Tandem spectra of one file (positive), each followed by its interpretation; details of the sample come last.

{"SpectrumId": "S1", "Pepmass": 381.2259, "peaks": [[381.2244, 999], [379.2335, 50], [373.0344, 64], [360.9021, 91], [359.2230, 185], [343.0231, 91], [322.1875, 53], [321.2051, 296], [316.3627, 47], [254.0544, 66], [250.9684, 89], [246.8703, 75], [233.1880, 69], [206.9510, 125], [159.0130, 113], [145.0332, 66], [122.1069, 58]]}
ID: Ion formula probably C19H34NaO6+. This scan alone may not settle the call. Retention time: 6.1 min.

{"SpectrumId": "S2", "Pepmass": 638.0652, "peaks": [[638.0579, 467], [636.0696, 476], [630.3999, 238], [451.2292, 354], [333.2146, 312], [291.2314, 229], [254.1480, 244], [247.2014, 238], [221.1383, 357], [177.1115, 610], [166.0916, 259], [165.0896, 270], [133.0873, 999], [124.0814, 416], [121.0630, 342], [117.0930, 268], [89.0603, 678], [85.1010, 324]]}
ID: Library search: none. No confident formula. Small ions: 89.0603 C4H9O2+, 85.1010 C6H13+. Retention time: 6.2 min.

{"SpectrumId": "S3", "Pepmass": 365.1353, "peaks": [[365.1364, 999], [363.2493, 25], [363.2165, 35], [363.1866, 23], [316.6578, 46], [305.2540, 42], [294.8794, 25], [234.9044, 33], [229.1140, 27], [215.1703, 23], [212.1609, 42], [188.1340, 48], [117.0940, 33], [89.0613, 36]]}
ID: Composition C20H22NaO5+; not identified further. Another ion of the same compound would help confirm this. Retention time: 6.1 min.

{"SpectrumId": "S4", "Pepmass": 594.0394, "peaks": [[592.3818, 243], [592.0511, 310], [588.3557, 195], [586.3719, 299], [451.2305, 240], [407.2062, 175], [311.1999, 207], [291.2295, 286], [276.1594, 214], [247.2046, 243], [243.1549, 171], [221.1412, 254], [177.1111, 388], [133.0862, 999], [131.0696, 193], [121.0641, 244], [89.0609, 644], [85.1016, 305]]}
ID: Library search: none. No confident formula. Small ions: 133.0862 C6H13O3+, 85.1016 C6H13+. Retention time: 6.2 min.

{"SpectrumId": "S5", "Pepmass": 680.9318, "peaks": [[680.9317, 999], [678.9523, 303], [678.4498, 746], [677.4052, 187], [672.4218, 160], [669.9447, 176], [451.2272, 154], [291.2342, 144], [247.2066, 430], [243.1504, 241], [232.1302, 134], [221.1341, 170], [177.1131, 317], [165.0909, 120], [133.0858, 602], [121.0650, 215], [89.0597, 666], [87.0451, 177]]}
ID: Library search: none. No confident formula. Small ions: 121.0650 C8H9O+, 89.0597 C4H9O2+. Retention time: 6.2 min.

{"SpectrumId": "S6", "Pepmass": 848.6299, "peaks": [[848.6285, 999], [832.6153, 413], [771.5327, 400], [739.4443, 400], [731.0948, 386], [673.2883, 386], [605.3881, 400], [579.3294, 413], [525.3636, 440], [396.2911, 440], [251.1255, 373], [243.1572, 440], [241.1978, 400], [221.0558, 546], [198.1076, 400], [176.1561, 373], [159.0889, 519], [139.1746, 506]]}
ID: Ion formula probably C42H90NO15+. This scan alone may not settle the call. Some main peaks are unassigned, so the spectrum may be mixed. Retention time: 6.1 min.

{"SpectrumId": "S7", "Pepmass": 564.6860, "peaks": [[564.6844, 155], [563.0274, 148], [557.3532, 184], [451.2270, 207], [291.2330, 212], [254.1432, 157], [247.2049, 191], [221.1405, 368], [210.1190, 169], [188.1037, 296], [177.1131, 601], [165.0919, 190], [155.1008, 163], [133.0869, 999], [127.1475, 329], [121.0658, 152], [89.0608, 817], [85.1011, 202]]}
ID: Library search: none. No confident formula. Small ions: 127.1475 C9H19+, 85.1011 C6H13+. Retention time: 6.2 min.

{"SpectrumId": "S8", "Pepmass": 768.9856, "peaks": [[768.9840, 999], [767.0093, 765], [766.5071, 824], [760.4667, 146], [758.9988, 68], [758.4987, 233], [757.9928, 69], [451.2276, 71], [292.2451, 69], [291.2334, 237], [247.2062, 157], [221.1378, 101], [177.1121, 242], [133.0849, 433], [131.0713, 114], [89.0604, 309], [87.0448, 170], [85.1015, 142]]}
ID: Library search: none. No confident formula. Small ions: 89.0604 C4H9O2+, 87.0448 C4H7O2+, 85.1015 C6H13+. Retention time: 6.2 min.

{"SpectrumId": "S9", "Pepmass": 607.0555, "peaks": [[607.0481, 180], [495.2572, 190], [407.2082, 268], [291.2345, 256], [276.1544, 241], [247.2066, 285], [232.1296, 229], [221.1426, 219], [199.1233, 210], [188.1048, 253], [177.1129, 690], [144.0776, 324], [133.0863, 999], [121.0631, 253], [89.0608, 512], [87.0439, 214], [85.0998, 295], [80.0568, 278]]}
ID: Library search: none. No confident formula. Small ions: 133.0863 C6H13O3+, 87.0439 C4H7O2+. Retention time: 6.1 min.

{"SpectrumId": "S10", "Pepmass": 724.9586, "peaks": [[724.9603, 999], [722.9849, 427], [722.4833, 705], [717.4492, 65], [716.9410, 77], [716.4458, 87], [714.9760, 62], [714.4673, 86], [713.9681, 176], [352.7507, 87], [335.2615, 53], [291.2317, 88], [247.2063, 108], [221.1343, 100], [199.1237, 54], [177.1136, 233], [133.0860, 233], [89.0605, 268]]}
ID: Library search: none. No confident formula. Small ions: 133.0860 C6H13O3+, 89.0605 C4H9O2+. Retention time: 6.2 min.

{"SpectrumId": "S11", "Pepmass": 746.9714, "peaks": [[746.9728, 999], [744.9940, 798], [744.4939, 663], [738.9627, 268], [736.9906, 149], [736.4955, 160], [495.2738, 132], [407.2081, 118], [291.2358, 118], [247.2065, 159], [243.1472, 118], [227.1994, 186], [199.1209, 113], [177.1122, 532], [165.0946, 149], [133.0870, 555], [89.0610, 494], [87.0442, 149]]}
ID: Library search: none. No confident formula. Small ions: 87.0442 C4H7O2+. Retention time: 6.2 min.

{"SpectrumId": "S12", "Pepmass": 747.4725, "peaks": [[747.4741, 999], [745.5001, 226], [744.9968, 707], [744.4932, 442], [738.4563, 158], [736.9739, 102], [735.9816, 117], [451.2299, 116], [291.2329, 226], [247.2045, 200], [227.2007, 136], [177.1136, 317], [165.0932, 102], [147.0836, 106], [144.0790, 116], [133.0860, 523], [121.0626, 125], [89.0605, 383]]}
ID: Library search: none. No confident formula. Small ions: 133.0860 C6H13O3+, 89.0605 C4H9O2+. Retention time: 6.2 min.

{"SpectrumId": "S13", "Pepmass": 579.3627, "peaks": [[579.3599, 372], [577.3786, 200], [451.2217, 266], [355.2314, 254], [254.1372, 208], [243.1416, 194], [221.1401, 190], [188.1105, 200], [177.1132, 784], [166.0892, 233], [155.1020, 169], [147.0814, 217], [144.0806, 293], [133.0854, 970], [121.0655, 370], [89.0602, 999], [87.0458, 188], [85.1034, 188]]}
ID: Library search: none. No confident formula. Small ions: 144.0806 C10H10N+, 121.0655 C8H9O+, 89.0602 C4H9O2+. Retention time: 6.2 min.

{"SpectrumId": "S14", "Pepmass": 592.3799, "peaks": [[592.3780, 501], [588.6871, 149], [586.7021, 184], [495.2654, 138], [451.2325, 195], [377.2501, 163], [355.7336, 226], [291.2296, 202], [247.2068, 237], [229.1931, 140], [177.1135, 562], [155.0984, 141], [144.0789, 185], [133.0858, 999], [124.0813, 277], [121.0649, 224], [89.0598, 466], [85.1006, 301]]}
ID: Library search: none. No confident formula. Small ions: 121.0649 C8H9O+, 89.0598 C4H9O2+, 85.1006 C6H13+. Retention time: 6.2 min.

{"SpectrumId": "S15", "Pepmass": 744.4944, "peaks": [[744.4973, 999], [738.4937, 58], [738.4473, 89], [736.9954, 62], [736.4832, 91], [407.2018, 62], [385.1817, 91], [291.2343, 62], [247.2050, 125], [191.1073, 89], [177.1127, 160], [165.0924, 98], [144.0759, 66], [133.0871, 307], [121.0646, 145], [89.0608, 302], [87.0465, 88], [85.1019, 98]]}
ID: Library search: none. No confident formula. Small ions: 144.0759 C5H10N3O2+, 85.1019 C6H13+. Retention time: 6.2 min.

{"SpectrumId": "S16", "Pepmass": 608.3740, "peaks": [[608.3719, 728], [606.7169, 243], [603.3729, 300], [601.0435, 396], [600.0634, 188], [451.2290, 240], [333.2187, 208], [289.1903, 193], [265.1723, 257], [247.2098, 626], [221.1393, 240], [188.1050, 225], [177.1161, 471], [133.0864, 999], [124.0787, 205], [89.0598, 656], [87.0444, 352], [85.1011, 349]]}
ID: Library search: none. No confident formula. Small ions: 133.0864 C6H13O3+, 89.0598 C4H9O2+, 87.0444 C4H7O2+, 85.1011 C6H13+. Retention time: 6.1 min.

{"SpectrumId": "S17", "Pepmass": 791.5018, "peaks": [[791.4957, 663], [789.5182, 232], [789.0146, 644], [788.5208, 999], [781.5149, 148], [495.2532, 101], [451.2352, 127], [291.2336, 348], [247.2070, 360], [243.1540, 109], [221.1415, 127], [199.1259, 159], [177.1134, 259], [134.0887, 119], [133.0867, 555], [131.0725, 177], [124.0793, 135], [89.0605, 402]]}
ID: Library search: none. No confident formula. Small ions: 133.0867 C6H13O3+, 89.0605 C4H9O2+. Retention time: 6.2 min.

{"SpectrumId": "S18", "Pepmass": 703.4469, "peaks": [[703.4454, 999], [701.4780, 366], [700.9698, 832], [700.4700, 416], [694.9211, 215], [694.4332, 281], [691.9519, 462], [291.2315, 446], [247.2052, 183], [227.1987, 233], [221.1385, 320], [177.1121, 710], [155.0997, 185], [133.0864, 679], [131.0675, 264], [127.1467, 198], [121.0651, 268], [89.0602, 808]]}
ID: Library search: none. No confident formula. Small ions: 133.0864 C6H13O3+, 121.0651 C8H9O+, 89.0602 C4H9O2+. Retention time: 6.2 min.

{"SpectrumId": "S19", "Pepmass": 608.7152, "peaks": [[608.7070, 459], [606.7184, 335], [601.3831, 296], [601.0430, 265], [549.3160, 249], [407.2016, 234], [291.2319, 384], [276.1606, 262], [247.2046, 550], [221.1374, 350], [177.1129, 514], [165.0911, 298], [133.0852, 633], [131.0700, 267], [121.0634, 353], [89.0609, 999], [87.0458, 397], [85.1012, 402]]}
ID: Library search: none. No confident formula. Small ions: 85.1012 C6H13+. Retention time: 6.1 min.

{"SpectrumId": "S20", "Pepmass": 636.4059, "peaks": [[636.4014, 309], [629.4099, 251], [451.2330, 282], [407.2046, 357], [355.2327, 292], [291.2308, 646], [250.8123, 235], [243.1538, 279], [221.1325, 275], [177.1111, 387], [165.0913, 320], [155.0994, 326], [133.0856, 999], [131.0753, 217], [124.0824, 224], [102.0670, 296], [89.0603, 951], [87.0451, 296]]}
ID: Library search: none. No confident formula. Small ions: 89.0603 C4H9O2+. Retention time: 6.1 min.

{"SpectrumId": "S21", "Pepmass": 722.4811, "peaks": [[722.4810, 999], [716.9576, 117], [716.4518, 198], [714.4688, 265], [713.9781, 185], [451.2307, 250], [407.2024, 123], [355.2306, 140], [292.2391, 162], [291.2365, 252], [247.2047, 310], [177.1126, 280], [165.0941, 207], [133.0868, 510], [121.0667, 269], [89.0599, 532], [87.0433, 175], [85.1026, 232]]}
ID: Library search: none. No confident formula. Small ions: 89.0599 C4H9O2+, 87.0433 C4H7O2+. Retention time: 6.2 min.

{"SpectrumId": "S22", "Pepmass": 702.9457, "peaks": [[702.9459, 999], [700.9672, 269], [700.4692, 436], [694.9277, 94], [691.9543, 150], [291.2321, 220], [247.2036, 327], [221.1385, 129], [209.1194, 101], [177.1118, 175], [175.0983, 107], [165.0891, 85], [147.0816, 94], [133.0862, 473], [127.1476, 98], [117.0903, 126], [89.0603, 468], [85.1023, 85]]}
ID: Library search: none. No confident formula. Small ions: 133.0862 C6H13O3+, 127.1476 C9H19+, 89.0603 C4H9O2+. Retention time: 6.2 min.

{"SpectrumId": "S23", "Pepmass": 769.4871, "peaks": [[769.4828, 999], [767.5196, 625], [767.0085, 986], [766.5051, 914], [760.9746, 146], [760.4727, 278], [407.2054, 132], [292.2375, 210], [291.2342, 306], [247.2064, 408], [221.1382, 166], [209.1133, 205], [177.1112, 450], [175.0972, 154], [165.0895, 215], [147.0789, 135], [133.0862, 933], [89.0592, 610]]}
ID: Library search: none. No confident formula. Small ions: 133.0862 C6H13O3+, 89.0592 C4H9O2+. Retention time: 6.2 min.

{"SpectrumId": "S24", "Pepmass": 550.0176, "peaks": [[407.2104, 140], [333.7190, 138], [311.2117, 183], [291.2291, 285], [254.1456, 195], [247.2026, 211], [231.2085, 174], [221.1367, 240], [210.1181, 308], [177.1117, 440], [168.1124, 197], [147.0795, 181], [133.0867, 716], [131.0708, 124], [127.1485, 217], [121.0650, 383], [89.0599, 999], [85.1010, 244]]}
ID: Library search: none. No confident formula. Small ions: 168.1124 C8H14N3O+, 131.0708 C6H11O3+, 127.1485 C9H19+, 121.0650 C8H9O+, 89.0599 C4H9O2+, 85.1010 C6H13+. Retention time: 6.2 min.

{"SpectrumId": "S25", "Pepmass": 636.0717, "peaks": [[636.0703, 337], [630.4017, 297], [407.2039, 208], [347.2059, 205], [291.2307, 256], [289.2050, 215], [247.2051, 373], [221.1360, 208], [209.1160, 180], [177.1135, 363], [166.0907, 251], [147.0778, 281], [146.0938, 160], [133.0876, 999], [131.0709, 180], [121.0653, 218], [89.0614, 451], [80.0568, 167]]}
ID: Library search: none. No confident formula. Small ions: 131.0709 C6H11O3+, 121.0653 C8H9O+. Retention time: 6.2 min.

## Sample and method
Organism: Homo sapiens
Mass spectrometer: maXis
Study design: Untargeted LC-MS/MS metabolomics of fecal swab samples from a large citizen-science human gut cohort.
Material: feces
Extract: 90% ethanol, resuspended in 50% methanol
Study: AmericanGut3K dataset
